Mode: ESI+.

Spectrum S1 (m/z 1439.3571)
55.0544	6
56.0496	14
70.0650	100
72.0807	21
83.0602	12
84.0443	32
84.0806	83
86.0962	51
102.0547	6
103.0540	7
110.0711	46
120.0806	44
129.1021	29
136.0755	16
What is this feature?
Fragments with one fitting formula: 136.0755 C8H10NO+, 129.1021 C6H13N2O+, 110.0711 C5H8N3+, 103.0540 C8H7+, 102.0547 C4H8NO2+, 86.0962 C5H12N+, 84.0806 C5H10N+, 84.0443 C4H6NO+, 83.0602 C4H7N2+, 72.0807 C4H10N+, 70.0650 C4H8N+, 56.0496 C3H6N+, 55.0544 C4H7+. tR 5.2 min.

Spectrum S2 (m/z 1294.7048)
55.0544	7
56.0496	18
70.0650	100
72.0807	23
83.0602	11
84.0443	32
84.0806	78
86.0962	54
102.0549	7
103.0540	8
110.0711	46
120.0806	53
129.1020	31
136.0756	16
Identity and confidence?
Fragments with one fitting formula: 136.0756 C8H10NO+, 129.1020 C6H13N2O+, 110.0711 C5H8N3+, 103.0540 C8H7+, 102.0549 C4H8NO2+, 86.0962 C5H12N+, 84.0806 C5H10N+, 84.0443 C4H6NO+, 83.0602 C4H7N2+, 72.0807 C4H10N+, 70.0650 C4H8N+, 56.0496 C3H6N+, 55.0544 C4H7+. tR 5.2 min.

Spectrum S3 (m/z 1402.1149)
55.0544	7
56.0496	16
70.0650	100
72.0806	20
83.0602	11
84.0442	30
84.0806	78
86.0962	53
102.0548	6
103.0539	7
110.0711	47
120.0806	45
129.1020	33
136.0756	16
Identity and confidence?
Fragments with one fitting formula: 136.0756 C8H10NO+, 129.1020 C6H13N2O+, 110.0711 C5H8N3+, 103.0539 C8H7+, 102.0548 C4H8NO2+, 86.0962 C5H12N+, 84.0806 C5H10N+, 84.0442 C4H6NO+, 83.0602 C4H7N2+, 72.0806 C4H10N+, 70.0650 C4H8N+, 56.0496 C3H6N+, 55.0544 C4H7+. tR 5.2 min.

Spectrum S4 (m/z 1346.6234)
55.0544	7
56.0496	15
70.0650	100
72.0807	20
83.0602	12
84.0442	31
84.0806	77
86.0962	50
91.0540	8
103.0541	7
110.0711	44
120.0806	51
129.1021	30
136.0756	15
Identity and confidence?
Fragments with one fitting formula: 136.0756 C8H10NO+, 129.1021 C6H13N2O+, 110.0711 C5H8N3+, 103.0541 C8H7+, 91.0540 C7H7+, 86.0962 C5H12N+, 84.0806 C5H10N+, 84.0442 C4H6NO+, 83.0602 C4H7N2+, 72.0807 C4H10N+, 70.0650 C4H8N+, 56.0496 C3H6N+, 55.0544 C4H7+. tR 5.2 min.

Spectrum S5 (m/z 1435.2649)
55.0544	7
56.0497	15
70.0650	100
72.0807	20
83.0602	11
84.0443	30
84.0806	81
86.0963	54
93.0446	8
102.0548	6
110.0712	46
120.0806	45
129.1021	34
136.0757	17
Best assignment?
Fragments with one fitting formula: 136.0757 C8H10NO+, 129.1021 C6H13N2O+, 110.0712 C5H8N3+, 102.0548 C4H8NO2+, 93.0446 C5H5N2+, 86.0963 C5H12N+, 84.0806 C5H10N+, 84.0443 C4H6NO+, 83.0602 C4H7N2+, 72.0807 C4H10N+, 70.0650 C4H8N+, 56.0497 C3H6N+, 55.0544 C4H7+. tR 5.2 min.

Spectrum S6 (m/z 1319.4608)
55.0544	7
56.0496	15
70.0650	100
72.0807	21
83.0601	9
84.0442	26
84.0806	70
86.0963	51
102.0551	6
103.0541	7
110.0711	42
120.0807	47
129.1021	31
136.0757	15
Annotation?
Fragments with one fitting formula: 136.0757 C8H10NO+, 129.1021 C6H13N2O+, 110.0711 C5H8N3+, 103.0541 C8H7+, 102.0551 C4H8NO2+, 86.0963 C5H12N+, 84.0806 C5H10N+, 84.0442 C4H6NO+, 83.0601 C4H7N2+, 72.0807 C4H10N+, 70.0650 C4H8N+, 56.0496 C3H6N+, 55.0544 C4H7+. tR 5.2 min.

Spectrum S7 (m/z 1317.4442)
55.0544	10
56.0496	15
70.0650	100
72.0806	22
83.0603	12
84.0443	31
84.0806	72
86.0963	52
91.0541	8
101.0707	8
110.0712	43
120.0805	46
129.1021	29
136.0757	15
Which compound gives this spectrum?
Fragments with one fitting formula: 136.0757 C8H10NO+, 129.1021 C6H13N2O+, 110.0712 C5H8N3+, 101.0707 C4H9N2O+, 91.0541 C7H7+, 86.0963 C5H12N+, 84.0806 C5H10N+, 84.0443 C4H6NO+, 83.0603 C4H7N2+, 72.0806 C4H10N+, 70.0650 C4H8N+, 56.0496 C3H6N+, 55.0544 C4H7+. tR 5.2 min.

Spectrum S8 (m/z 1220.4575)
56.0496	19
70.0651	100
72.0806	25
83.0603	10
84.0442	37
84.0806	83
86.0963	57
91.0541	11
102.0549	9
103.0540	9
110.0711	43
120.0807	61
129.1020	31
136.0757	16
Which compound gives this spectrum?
Fragments with one fitting formula: 136.0757 C8H10NO+, 129.1020 C6H13N2O+, 110.0711 C5H8N3+, 103.0540 C8H7+, 102.0549 C4H8NO2+, 91.0541 C7H7+, 86.0963 C5H12N+, 84.0806 C5H10N+, 84.0442 C4H6NO+, 83.0603 C4H7N2+, 72.0806 C4H10N+, 70.0651 C4H8N+, 56.0496 C3H6N+. tR 5.2 min.

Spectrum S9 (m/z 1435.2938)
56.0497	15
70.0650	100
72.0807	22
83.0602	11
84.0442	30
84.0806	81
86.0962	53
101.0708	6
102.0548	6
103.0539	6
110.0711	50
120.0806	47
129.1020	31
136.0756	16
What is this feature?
Fragments with one fitting formula: 136.0756 C8H10NO+, 129.1020 C6H13N2O+, 110.0711 C5H8N3+, 103.0539 C8H7+, 102.0548 C4H8NO2+, 101.0708 C4H9N2O+, 86.0962 C5H12N+, 84.0806 C5H10N+, 84.0442 C4H6NO+, 83.0602 C4H7N2+, 72.0807 C4H10N+, 70.0650 C4H8N+, 56.0497 C3H6N+. tR 5.2 min.

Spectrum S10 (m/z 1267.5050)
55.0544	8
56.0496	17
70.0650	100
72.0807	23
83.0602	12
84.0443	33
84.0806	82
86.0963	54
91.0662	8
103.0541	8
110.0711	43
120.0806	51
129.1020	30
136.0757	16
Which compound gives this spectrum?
Fragments with one fitting formula: 136.0757 C8H10NO+, 129.1020 C6H13N2O+, 110.0711 C5H8N3+, 103.0541 C8H7+, 86.0963 C5H12N+, 84.0806 C5H10N+, 84.0443 C4H6NO+, 83.0602 C4H7N2+, 72.0807 C4H10N+, 70.0650 C4H8N+, 56.0496 C3H6N+, 55.0544 C4H7+. tR 5.2 min.

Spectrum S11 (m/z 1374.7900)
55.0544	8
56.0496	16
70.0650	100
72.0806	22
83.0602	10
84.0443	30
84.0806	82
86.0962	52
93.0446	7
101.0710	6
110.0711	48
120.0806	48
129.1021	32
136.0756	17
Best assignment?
Fragments with one fitting formula: 136.0756 C8H10NO+, 129.1021 C6H13N2O+, 110.0711 C5H8N3+, 101.0710 C4H9N2O+, 93.0446 C5H5N2+, 86.0962 C5H12N+, 84.0806 C5H10N+, 84.0443 C4H6NO+, 83.0602 C4H7N2+, 72.0806 C4H10N+, 70.0650 C4H8N+, 56.0496 C3H6N+, 55.0544 C4H7+. tR 5.2 min.

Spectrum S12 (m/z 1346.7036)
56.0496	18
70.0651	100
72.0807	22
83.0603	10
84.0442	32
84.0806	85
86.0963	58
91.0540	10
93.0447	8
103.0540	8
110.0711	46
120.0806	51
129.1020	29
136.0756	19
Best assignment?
Fragments with one fitting formula: 136.0756 C8H10NO+, 129.1020 C6H13N2O+, 110.0711 C5H8N3+, 103.0540 C8H7+, 93.0447 C5H5N2+, 91.0540 C7H7+, 86.0963 C5H12N+, 84.0806 C5H10N+, 84.0442 C4H6NO+, 83.0603 C4H7N2+, 72.0807 C4H10N+, 70.0651 C4H8N+, 56.0496 C3H6N+. tR 5.2 min.

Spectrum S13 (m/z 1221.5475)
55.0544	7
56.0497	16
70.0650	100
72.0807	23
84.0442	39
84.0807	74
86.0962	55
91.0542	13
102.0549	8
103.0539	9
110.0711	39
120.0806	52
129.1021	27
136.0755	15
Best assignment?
Fragments with one fitting formula: 136.0755 C8H10NO+, 129.1021 C6H13N2O+, 110.0711 C5H8N3+, 103.0539 C8H7+, 102.0549 C4H8NO2+, 91.0542 C7H7+, 86.0962 C5H12N+, 84.0807 C5H10N+, 84.0442 C4H6NO+, 72.0807 C4H10N+, 70.0650 C4H8N+, 56.0497 C3H6N+, 55.0544 C4H7+. tR 5.2 min.

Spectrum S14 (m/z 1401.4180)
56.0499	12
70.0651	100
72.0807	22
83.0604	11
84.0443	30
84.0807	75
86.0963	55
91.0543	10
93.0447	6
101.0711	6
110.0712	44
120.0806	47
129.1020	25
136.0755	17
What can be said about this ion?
Fragments with one fitting formula: 136.0755 C8H10NO+, 129.1020 C6H13N2O+, 110.0712 C5H8N3+, 101.0711 C4H9N2O+, 93.0447 C5H5N2+, 91.0543 C7H7+, 86.0963 C5H12N+, 84.0807 C5H10N+, 84.0443 C4H6NO+, 83.0604 C4H7N2+, 72.0807 C4H10N+, 70.0651 C4H8N+, 56.0499 C3H6N+. tR 5.2 min.

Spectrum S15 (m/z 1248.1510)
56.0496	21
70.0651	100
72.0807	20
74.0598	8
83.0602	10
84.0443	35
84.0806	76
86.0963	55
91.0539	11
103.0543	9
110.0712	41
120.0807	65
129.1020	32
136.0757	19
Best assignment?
Fragments with one fitting formula: 136.0757 C8H10NO+, 129.1020 C6H13N2O+, 110.0712 C5H8N3+, 103.0543 C8H7+, 91.0539 C7H7+, 86.0963 C5H12N+, 84.0806 C5H10N+, 84.0443 C4H6NO+, 83.0602 C4H7N2+, 74.0598 C3H8NO+, 72.0807 C4H10N+, 70.0651 C4H8N+, 56.0496 C3H6N+. tR 5.2 min.

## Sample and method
Organism or sample type: Mus musculus
MS platform: Q Exactive
Sample metadata: material: blood serum; extract: 70% methanol
Title: BAAT knockout mouse metabolome
Keywords: Mouse, bile acid, BAAT
